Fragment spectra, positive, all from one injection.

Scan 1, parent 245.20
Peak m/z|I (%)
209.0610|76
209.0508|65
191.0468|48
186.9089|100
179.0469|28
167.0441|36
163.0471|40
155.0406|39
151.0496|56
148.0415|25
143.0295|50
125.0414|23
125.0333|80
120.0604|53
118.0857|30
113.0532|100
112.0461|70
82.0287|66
Reads as inorganic or metal-containing ion. A better scan would help confirm this. (p = 0.78). It comes off at 1.2 min.

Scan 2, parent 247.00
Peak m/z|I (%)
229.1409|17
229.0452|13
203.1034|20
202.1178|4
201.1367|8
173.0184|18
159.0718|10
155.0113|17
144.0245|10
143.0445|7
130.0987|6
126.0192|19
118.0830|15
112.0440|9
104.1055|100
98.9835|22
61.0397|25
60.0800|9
Reads as inorganic or metal-containing ion. A better scan would help confirm this. (p = 0.78). It comes off at 1.2 min.

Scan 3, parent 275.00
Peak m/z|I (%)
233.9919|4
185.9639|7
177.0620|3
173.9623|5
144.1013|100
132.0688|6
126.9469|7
Reads as inorganic or metal-containing ion. A better scan would help confirm this. (p = 0.78). It comes off at 1.2 min.

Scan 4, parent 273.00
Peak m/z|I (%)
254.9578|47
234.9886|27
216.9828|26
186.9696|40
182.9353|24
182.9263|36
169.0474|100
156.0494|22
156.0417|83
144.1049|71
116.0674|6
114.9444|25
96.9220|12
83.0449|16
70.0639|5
Reads as inorganic or metal-containing ion. A better scan would help confirm this. (p = 0.78). It comes off at 1.2 min.

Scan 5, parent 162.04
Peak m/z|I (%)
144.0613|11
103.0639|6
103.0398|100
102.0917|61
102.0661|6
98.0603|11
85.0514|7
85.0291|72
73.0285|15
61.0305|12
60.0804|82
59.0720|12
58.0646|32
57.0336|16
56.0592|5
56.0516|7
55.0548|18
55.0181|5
Low-mass fragments fit 73.0285 C3H5O2+, 57.0336 C3H5O+. No formula scored well. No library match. It comes off at 1.2 min.

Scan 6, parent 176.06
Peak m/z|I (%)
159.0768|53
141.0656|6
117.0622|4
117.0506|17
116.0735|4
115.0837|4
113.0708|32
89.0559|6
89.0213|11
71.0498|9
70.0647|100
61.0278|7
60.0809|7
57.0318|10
Reads as inorganic or metal-containing ion. A better scan would help confirm this. (p = 0.78). It comes off at 1.2 min.

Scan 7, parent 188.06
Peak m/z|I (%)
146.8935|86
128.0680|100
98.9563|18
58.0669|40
Reads as inorganic or metal-containing ion. A better scan would help confirm this. (p = 0.78). It comes off at 1.2 min.

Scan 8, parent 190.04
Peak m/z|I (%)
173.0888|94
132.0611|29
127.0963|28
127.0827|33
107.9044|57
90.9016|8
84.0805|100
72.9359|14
Reads as inorganic or metal-containing ion. A better scan would help confirm this. (p = 0.78). It comes off at 1.2 min.

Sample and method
Organism or sample type: Mus musculus
Acquired on: ABI Sciex 5600 TripleTOF
Study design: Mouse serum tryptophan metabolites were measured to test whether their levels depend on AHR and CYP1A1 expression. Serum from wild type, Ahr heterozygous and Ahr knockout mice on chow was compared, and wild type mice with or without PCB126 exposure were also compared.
Material: serum
Genotype: Ahr knockout (Ahr-/-)
Treatment: none (chow diet)
Sample metadata: chromatography: Reversed phase; ACQUITY UPLC BEH C18 (100 x 2.1mm,1.7um)
Project: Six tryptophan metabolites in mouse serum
